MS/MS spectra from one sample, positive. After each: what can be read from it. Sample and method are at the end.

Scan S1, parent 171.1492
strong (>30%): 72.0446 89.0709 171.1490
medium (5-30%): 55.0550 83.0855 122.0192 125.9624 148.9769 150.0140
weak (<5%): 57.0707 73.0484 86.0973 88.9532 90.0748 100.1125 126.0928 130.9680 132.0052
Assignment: [M+H]+ of C9H18N2O; best candidate, uncertain: 3-Cyclohexyl-1,1-dimethylurea, CN(C)C(=O)NC1CCCCC1. Likely class: Organic carbonic acids and derivatives. (p = 0.63). Observed at 243 s.
Ranked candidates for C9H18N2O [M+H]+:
3-Cyclohexyl-1,1-dimethylurea, CN(C)C(=O)NC1CCCCC1 (0.63)
none of these (0.37)
Annotated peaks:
171.1490 = C9H19N2O+ precursor
89.0709 = C3H9N2O+
86.0973 = C5H12N+
83.0855 = C6H11+
72.0446 = C3H6NO+
55.0550 = C4H7+

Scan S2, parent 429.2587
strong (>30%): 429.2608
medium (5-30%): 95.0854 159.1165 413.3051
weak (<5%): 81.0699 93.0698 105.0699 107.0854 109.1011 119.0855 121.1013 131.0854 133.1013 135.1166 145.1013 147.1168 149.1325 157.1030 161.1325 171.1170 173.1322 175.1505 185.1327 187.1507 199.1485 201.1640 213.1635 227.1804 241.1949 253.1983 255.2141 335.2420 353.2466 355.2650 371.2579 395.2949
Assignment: Ion C24H38NaO5+, likely [M+Na]+ of C24H38O5; structure open. Likely class: Steroids and steroid derivatives. (p = 0.97). Observed at 243 s.
Ranked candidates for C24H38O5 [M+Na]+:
3alpha,6beta,7beta-Trihydroxy-5beta-chol-22-en-24-oic Acid, CC(C=CC(=O)O)C1CCC2C3C(O)C(O)C4CC(O)CCC4(C)C3CCC12C (0.09)
7-Ketodeoxycholic acid, CC(CCC(=O)O)C1CCC2C3C(=O)CC4CC(O)CCC4(C)C3CC(O)C12C (0.09)
none of these (0.82)
Annotated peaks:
429.2608 = C24H38NaO5+ precursor
355.2650 = C24H35O2+
241.1949 = C18H25+
227.1804 = C17H23+
213.1635 = C16H21+
201.1640 = C15H21+
199.1485 = C15H19+
185.1327 = C14H17+
173.1322 = C13H17+
171.1170 = C13H15+
161.1325 = C12H17+
159.1165 = C12H15+
149.1325 = C11H17+
147.1168 = C11H15+
145.1013 = C11H13+
135.1166 = C10H15+
133.1013 = C10H13+
131.0854 = C10H11+
121.1013 = C9H13+
119.0855 = C9H11+
109.1011 = C8H13+
107.0854 = C8H11+
105.0699 = C8H9+
95.0854 = C7H11+
93.0698 = C7H9+
81.0699 = C6H9+

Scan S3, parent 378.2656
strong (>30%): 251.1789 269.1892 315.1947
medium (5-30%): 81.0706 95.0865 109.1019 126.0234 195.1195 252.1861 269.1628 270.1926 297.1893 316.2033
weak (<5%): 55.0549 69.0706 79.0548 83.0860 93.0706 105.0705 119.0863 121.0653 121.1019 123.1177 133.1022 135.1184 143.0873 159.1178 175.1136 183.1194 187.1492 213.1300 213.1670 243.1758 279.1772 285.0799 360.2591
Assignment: Ion C22H36NO4+, likely [M+NH4]+ of C22H32O4; structure open. Likely class: Prenol lipids. (p = 0.85). Observed at 243 s.
Annotated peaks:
316.2033 = C20H28O3+•
315.1947 = C20H27O3+
269.1892 = C19H25O+
251.1789 = C19H23+
159.1178 = C12H15+
121.1019 = C9H13+
109.1019 = C8H13+
95.0865 = C7H11+
81.0706 = C6H9+

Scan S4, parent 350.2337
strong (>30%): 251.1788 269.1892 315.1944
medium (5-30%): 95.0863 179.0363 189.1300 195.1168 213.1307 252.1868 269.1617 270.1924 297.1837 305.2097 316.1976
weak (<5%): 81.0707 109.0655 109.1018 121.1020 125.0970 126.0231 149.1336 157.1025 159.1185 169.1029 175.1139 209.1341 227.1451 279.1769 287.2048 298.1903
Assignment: Tentatively CC(C)(O)c1ccc2c(c1)C(O)CC1C(C)(C(=O)O)CCCC21C or a related isomer (C20H28O4, [M+NH4]+). (p = 0.64). Observed at 243 s.
Ranked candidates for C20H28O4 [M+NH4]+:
CC(C)(O)c1ccc2c(c1)C(O)CC1C(C)(C(=O)O)CCCC21C (0.28)
CC(CO)c1ccc2c(c1)C(O)CC1C(C)(C(=O)O)CCCC21C (0.12)
1beta,7beta-Dihydroxydehydroabietic acid, CC(C)c1ccc2c(c1)C(O)CC1C(C)(C(=O)O)CCC(O)C21C (0.05)
CC(C)(O)c1ccc2c(c1)CCC1C(C)(C(=O)O)CCC(O)C21C (0.03)
CC(O)(CO)c1ccc2c(c1)CCC1C(C)(C(=O)O)CCCC21C (0.03)
none of these (0.49)
Annotated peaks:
315.1944 = C20H27O3+
305.2097 = C19H29O3+
297.1837 = C20H25O2+
269.1892 = C19H25O+
251.1788 = C19H23+
149.1336 = C11H17+
95.0863 = C7H11+
81.0707 = C6H9+

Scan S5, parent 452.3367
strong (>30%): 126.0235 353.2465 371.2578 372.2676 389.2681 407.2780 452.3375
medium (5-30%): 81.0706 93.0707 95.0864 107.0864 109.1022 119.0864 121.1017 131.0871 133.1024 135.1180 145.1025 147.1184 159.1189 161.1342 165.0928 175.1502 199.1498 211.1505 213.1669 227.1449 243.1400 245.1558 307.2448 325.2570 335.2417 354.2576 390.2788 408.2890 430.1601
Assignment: Ion C26H46NO5+, likely [M+NH4]+ of C26H42O5; structure open. (p = 0.75). Observed at 244 s.
Annotated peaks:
452.3375 = C26H46NO5+ precursor
408.2890 = C24H40O5+•
407.2780 = C24H39O5+
390.2788 = C24H38O4+•
389.2681 = C24H37O4+
372.2676 = C24H36O3+•
371.2578 = C24H35O3+
354.2576 = C24H34O2+•
353.2465 = C24H33O2+
121.1017 = C9H13+
119.0864 = C9H11+
109.1022 = C8H13+
107.0864 = C8H11+
95.0864 = C7H11+
93.0707 = C7H9+
81.0706 = C6H9+

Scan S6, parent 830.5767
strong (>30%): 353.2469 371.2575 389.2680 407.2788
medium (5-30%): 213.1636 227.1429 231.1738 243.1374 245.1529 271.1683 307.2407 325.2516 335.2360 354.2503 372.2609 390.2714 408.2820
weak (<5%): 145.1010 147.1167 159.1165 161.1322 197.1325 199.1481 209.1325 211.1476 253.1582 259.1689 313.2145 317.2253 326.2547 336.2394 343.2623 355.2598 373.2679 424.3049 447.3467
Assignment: [2M+NH4]+ of C24H38O5; best candidate, uncertain: 3-alpha-7-beta-12-keto, CC(CCC(=O)O)C1CCC2C3C(O)CC4CC(O)CCC4(C)C3CC(=O)C12C. Likely class: Steroids and steroid derivatives. This ion alone may not settle the call. (p = 0.52). Observed at 245 s.
Annotated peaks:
424.3049 = C24H42NO5+
407.2788 = C24H39O5+
389.2680 = C24H37O4+
371.2575 = C24H35O3+
353.2469 = C24H33O2+
335.2360 = C24H31O+
325.2516 = C23H33O+
317.2253 = C24H29+
313.2145 = C21H29O2+
307.2407 = C23H31+
271.1683 = C18H23O2+
245.1529 = C16H21O2+
243.1374 = C16H19O2+
231.1738 = C16H23O+
227.1429 = C16H19O+
213.1636 = C16H21+

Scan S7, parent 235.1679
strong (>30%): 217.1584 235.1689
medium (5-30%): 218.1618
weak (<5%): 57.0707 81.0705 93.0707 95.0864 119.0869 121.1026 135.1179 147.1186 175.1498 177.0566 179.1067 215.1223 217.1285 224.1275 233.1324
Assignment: Tentatively Valerenic acid, CC(=CC1CCC(C)C2CCC(C)=C12)C(=O)O or a related isomer (C15H22O2, [M+H]+). (p = 0.57). Observed at 246 s.
Ranked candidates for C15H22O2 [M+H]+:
Valerenic acid, CC(=CC1CCC(C)C2CCC(C)=C12)C(=O)O (0.37)
none of these (0.63)
Annotated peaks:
235.1689 = C15H23O2+ precursor
217.1584 = C15H21O+
179.1067 = C11H15O2+
57.0707 = C4H9+

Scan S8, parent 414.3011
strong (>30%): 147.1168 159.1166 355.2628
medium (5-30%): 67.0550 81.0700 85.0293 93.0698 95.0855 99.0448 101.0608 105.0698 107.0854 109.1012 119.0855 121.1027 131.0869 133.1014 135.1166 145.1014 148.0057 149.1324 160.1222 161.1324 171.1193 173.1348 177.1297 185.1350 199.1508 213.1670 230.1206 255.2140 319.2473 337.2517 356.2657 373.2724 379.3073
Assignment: Tentatively Glycoursodeoxycholic acid, CC(CCC(=O)NCC(=O)O)C1CCC2C3C(O)CC4CC(O)CCC4(C)C3CCC12C or a related isomer (C26H43NO5, [M+H-2H2O]+). Likely class: Steroids and steroid derivatives. (p = 0.68). Observed at 250 s.
Ranked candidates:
Glycoursodeoxycholic acid, CC(CCC(=O)NCC(=O)O)C1CCC2C3C(O)CC4CC(O)CCC4(C)C3CCC12C as [M+H-2H2O]+ (0.20)
Glycohyodeoxycholic acid, CC(CCC(=O)NCC(=O)O)C1CCC2C3CC(O)C4CC(O)CCC4(C)C3CCC12C as [M+H-2H2O]+ (0.08)
CC(CCC(=O)O)C1CCC2C3C(O)CC4CC(OC(=O)CN)CCC4(C)C3CCC12C as [M+H-2H2O]+ (0.07)
CC(CCC(=O)NCC(=O)O)C1CCC2C3CC=C4CC(O)CCC4(C)C3CCC12C as [M+H-H2O]+ (0.04)
none of these (0.61)
Annotated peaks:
373.2724 = C24H37O3+
355.2628 = C24H35O2+
337.2517 = C24H33O+
161.1324 = C12H17+
159.1166 = C12H15+
149.1324 = C11H17+
147.1168 = C11H15+
145.1014 = C11H13+
135.1166 = C10H15+
133.1014 = C10H13+
119.0855 = C9H11+
109.1012 = C8H13+
107.0854 = C8H11+
105.0698 = C8H9+
101.0608 = C5H9O2+
99.0448 = C5H7O2+
95.0855 = C7H11+
93.0698 = C7H9+
85.0293 = C4H5O2+
81.0700 = C6H9+
67.0550 = C5H7+

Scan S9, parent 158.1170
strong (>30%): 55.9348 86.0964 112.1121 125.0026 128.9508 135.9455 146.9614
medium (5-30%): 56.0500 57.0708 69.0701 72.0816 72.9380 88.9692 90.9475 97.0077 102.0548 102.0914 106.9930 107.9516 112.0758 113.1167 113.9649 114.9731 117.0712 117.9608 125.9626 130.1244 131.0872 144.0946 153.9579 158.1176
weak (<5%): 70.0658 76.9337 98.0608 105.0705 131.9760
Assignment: Ion C8H16NO2+, likely [M+H]+ of C8H15NO2; structure open. Much of the strong signal is not assigned to this ion. Observed at 250 s.

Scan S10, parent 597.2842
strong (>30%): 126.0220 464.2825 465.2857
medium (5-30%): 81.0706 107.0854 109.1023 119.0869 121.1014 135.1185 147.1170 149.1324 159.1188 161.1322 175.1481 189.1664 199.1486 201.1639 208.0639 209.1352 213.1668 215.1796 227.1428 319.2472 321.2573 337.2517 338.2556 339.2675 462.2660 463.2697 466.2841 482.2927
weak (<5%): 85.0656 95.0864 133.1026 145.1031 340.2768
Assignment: Tentatively Taurochenodeoxycholic acid 3-sulfate, CC(CCC(=O)NCCS(=O)(=O)O)C1CCC2C3C(O)CC4CC(OS(=O)(=O)O)CCC4(C)C3CCC12C or a related isomer (C26H45NO9S2, [M+NH4]+). (p = 0.58). Observed at 251 s.
Ranked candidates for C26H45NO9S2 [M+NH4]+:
Taurochenodeoxycholic acid 3-sulfate, CC(CCC(=O)NCCS(=O)(=O)O)C1CCC2C3C(O)CC4CC(OS(=O)(=O)O)CCC4(C)C3CCC12C (0.18)
Taurochenodeoxycholic acid 7-sulfate, CC(CCC(=O)NCCS(=O)(=O)O)C1CCC2C3C(OS(=O)(=O)O)CC4CC(O)CCC4(C)C3CCC12C (0.04)
none of these (0.78)
Annotated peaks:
464.2825 = C22H42NO9+
463.2697 = C23H43O7S+
339.2675 = C24H35O+
227.1428 = C16H19O+
215.1796 = C16H23+
213.1668 = C13H25S+
209.1352 = C13H21S+
208.0639 = C7H14NO4S+
201.1639 = C15H21+
199.1486 = C15H19+
189.1664 = C11H25S+
175.1481 = C13H19+
161.1322 = C12H17+
149.1324 = C11H17+
147.1170 = C11H15+
126.0220 = C2H8NO3S+
121.1014 = C9H13+
109.1023 = C8H13+
107.0854 = C8H11+
95.0864 = C7H11+
85.0656 = C5H9O+
81.0706 = C6H9+

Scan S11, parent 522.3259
strong (>30%): 86.0964 126.0219 132.1020 145.1011 159.1188 504.3123
medium (5-30%): 81.0706 93.0709 95.0855 97.1011 104.1080 107.0854 109.1024 119.0869 121.1027 133.1033 135.1185 147.1168 149.1343 157.1031 161.1322 171.1189 173.1322 175.1503 184.0737 185.1349 199.1483 213.1671 241.1987 250.1149 253.1944 337.2576 379.2979 468.3565 486.3665 505.3139
Assignment: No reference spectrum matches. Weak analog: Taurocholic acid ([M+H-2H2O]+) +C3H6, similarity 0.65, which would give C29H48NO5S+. No formula scored well. Low-mass fragments fit 173.1322 C13H17+, 161.1322 C12H17+, 147.1168 C11H15+, 145.1011 C11H13+, 107.0854 C8H11+, 104.1080 C5H14NO+, 97.1011 C7H13+, 95.0855 C7H11+, 93.0709 C7H9+, 86.0964 C5H12N+, 81.0706 C6H9+. Observed at 251 s.

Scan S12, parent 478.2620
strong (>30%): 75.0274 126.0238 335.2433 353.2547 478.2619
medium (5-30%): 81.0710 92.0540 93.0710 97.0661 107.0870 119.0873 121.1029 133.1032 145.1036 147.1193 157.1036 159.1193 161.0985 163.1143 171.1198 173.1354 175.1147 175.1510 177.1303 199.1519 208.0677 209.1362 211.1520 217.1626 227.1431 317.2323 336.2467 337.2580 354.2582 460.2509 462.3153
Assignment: Ion C26H40NO5S+, likely [M+H]+ of C26H39NO5S; structure open. Likely class: Steroids and steroid derivatives. (p = 0.88). Observed at 252 s.
Ranked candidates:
CC(CCC(=O)NCCS(=O)(=O)O)C1CCC2C3C=CC4=CC(=O)CCC4(C)C3CCC12C as [M+H]+ (in silico) (0.17)
CC(CCC(=O)NCCS(=O)(=O)O)C1CCC2C3C(O)CC4=CC(=O)CCC4(C)C3CCC12C as [M+H-H2O]+ (0.06)
none of these (0.77)
Annotated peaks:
478.2619 = C26H40NO5S+ precursor
460.2509 = C26H38NO4S+
353.2547 = C20H35NO4+•
337.2580 = C21H37OS+
335.2433 = C20H33NO3+•
317.2323 = C17H33O5+
227.1431 = C16H19O+
217.1626 = C12H25OS+
211.1520 = C13H23S+
209.1362 = C13H21S+
199.1519 = C12H23S+
177.1303 = C9H21OS+
175.1510 = C10H23S+
175.1147 = C9H19OS+
173.1354 = C10H21S+
171.1198 = C10H19S+
163.1143 = C8H19OS+
161.0985 = C8H17OS+
159.1193 = C9H19S+
157.1036 = C9H17S+
147.1193 = C8H19S+
145.1036 = C8H17S+
92.0540 = C3H10NS+
81.0710 = C6H9+
75.0274 = C3H7S+

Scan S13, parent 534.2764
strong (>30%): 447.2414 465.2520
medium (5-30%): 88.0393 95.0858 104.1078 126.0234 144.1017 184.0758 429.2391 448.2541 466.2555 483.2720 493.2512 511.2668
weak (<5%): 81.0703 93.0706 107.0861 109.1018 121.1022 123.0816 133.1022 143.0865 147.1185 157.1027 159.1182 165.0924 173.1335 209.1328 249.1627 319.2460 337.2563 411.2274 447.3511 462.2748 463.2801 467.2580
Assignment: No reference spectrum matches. No formula scored well. Low-mass fragments fit 104.1078 C5H14NO+, 95.0858 C7H11+, 88.0393 C3H6NO2+. Observed at 252 s.

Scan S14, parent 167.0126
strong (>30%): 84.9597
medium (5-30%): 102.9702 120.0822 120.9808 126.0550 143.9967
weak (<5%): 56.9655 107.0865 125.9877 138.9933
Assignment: Likely inorganic or metal-containing ion. (p = 0.80). Observed at 254 s.

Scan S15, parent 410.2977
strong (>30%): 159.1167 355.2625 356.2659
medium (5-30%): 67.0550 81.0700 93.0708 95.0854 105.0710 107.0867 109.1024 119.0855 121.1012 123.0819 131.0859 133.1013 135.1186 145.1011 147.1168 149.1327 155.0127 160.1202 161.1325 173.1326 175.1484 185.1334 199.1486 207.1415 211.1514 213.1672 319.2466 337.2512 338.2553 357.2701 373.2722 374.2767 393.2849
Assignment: [M+H]+ of C24H40O5; probably Muricholic acid, CC(CCC(=O)O)C1CCC2C3C(O)C(O)C4CC(O)CCC4(C)C3CCC12C or a near isomer. Likely class: Steroids and steroid derivatives. What was isolated is the M+1 isotope of that ion. (p = 0.86). Observed at 256 s.

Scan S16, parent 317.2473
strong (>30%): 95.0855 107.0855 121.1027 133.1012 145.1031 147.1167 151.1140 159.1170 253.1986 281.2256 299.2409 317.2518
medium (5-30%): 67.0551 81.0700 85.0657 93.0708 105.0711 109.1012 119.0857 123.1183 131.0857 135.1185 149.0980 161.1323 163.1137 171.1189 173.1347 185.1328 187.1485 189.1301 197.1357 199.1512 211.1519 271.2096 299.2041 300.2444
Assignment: The ion is C21H33O2+. Observed at 257 s.

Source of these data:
Organism: Mus musculus
Acquired on: Q-Exactive
Preparation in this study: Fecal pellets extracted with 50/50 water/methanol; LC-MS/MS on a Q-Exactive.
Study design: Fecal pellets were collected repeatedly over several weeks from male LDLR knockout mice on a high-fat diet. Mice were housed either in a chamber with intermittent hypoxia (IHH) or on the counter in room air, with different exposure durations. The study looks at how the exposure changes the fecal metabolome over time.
Genotype: LDLR knockout
Cage: 12
Time: collection 6
Extract: 50/50 water/methanol
Dose: 4 weeks
Setting: On counter
Material: feces
Treatment: room air control
Latitude and longitude as deposited: 32.84 N, 117.26 W
Medium: high-fat diet
Title: Mouse Fecal Metabolites
MassIVE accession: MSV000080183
